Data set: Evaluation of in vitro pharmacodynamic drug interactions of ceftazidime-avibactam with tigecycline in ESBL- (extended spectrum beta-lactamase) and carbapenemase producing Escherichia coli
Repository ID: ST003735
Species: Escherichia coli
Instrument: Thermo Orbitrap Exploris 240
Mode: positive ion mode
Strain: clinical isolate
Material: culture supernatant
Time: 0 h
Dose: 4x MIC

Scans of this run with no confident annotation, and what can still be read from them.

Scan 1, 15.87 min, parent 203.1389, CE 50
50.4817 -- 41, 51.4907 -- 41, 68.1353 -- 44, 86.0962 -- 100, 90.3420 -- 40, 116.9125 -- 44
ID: Composition C9H19N2O3+; not identified further. A better scan would help confirm this. Some main peaks are unassigned, so the spectrum may be mixed.

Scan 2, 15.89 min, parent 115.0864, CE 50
70.0650 -- 100 "C4H8N+ (CH3NO lost)", 115.0868 -- 11 "C5H11N2O+ (precursor)"
ID: Composition C5H11N2O+; not identified further. Class: Carboxylic acids and derivatives. A better scan would help confirm this. Confidence 0.98.
Candidates, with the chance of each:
Ornithine, NCCCC(N)C(=O)O as [M+H-H2O]+: 0.30
prolinamide, NC(=O)C1CCCN1 as [M+H]+: 0.08
3-aminopiperidin-2-one, NC1CCCNC1=O as [M+H]+: 0.04
other: 0.58

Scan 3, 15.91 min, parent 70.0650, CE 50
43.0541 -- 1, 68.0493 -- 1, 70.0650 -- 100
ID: Composition C4H8N+; not identified further.

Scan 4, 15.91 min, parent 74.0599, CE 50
46.0651 -- 6 "C2H8N+ (CO lost)", 56.0494 -- 100 "C3H6N+ (H2O lost)", 57.0334 -- 49 "C3H5O+ (NH3 lost)", 74.0599 -- 96 "C3H8NO+ (precursor)"
ID: Ion C3H8NO+, likely [M+H]+ of C3H7NO; structure open. Confidence 0.89.
Candidates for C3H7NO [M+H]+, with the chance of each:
Aminoacetone, CC(=O)CN: 0.39
Propanamide, CCC(N)=O: 0.09
2-aminoprop-2-en-1-ol, C=C(N)CO: 0.03
other: 0.49

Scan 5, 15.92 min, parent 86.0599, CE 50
41.0385 -- 28 "C3H5+ (CH3NO lost)", 42.0337 -- 5 "C2H4N+ (C2H4O lost)", 43.0542 -- 33 "C3H7+ (HNCO lost)", 44.0494 -- 100 "C2H6N+ (C2H2O lost)", 57.0571 -- 7, 69.0335 -- 5 "C4H5O+ (NH3 lost)", 69.0698 -- 35, 86.0600 -- 10 "C4H8NO+ (precursor)"
ID: Ion C4H8NO+, likely [M+H]+ of C4H7NO; structure open. Confidence 0.90. The spectrum may be mixed.
Candidates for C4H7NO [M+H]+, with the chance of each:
pyrrolidin-3-one, O=C1CCNC1: 0.10
2-methylazetidin-3-one, CC1NCC1=O: 0.03
other: 0.87

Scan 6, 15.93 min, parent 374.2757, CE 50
72.0807 -- 8 "C4H10N+", 84.0807 -- 100 "C5H10N+", 129.1022 -- 46 "C6H13N2O+", 130.0862 -- 11 "C6H12NO2+", 147.1127 -- 10 "C6H15N2O2+", 183.1494 -- 7 "C10H19N2O+", 246.1810 -- 5 "C11H24N3O3+"
ID: Tentatively lysylvalyllysine, CC(C)C(NC(=O)C(N)CCCCN)C(=O)NC(CCCCN)C(=O)O or a related isomer (C17H35N5O4, [M+H]+). Class: Polypeptides. Confidence 0.52.
Candidates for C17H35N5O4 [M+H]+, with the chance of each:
lysylvalyllysine, CC(C)C(NC(=O)C(N)CCCCN)C(=O)NC(CCCCN)C(=O)O: 0.52
other: 0.48

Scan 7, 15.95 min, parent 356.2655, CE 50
72.0807 -- 7 "C4H10N+", 84.0806 -- 100 "C5H10N+", 101.1077 -- 5 "C5H13N2+", 129.1021 -- 83 "C6H13N2O+", 183.1488 -- 5 "C10H19N2O+"
ID: Ion formula probably C17H34N5O3+. Another ion of the same compound would help confirm this. Confidence 0.80.

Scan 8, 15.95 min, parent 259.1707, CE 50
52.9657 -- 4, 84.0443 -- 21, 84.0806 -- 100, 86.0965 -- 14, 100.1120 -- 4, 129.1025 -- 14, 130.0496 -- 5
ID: Likely multiply charged ion. Another ion of the same compound would help confirm this. Confidence 0.90.
